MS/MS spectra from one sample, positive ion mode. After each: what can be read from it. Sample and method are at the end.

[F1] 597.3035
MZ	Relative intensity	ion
55.0551	101	C4H7+
67.0551	293	C5H7+
69.0707	151	C5H9+
79.0550	104	C6H7+
81.0342	105	C5H5O+
81.0706	289	C6H9+
91.0548	86	C7H7+
93.0705	93	C7H9+
95.0861	214	C7H11+
98.9847	261	H4O4P+
109.0288	86	C6H5O2+
261.0369	80	C6H14O9P+
301.2019	102	C16H29O5+
337.2739	1000	C21H37O3+
What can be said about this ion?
A weak lead: LPI 18:2, C27H49O12P, [M+H]+. CE 27.5.

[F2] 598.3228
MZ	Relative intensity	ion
85.0290	78	C4H5O2+
95.0862	311	C7H11+
97.1018	86	C7H13+
109.1017	73	C8H13+
159.0807	63	C11H11O+
171.0808	93	C12H11O+
185.0963	69	C13H13O+
189.1276	143	C13H17O+
213.1276	201	C15H17O+
215.1436	84	C15H19O+
241.1596	64	C17H21O+
255.1745	144	C18H23O+
297.2214	1000	C21H29O+
315.2321	133	C21H31O2+
Identity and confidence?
Tentative composition C30H48NO11+. CE 27.5.

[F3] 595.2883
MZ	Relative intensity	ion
67.0551	316	C5H7+
79.0550	164	C6H7+
81.0342	84	C5H5O+
81.0705	299	C6H9+
91.0549	97	C7H7+
93.0706	175	C7H9+
95.0862	224	C7H11+
98.9847	256	H4O4P+
105.0704	86	C8H9+
107.0859	78	C8H11+
109.0288	79	C6H5O2+
109.1018	98	C8H13+
287.0551	125	C15H11O6+
335.2581	1000	C21H35O3+
What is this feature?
A weak lead: LPI 18:3, C27H47O12P, [M+H]+. CE 27.5.

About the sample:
Species named by the depositors: Euonymus alatus
Mass spectrometer: Q Exactive
Project: Reference metabolome of Euonymus alatus, several tissues, redundant spectra removed
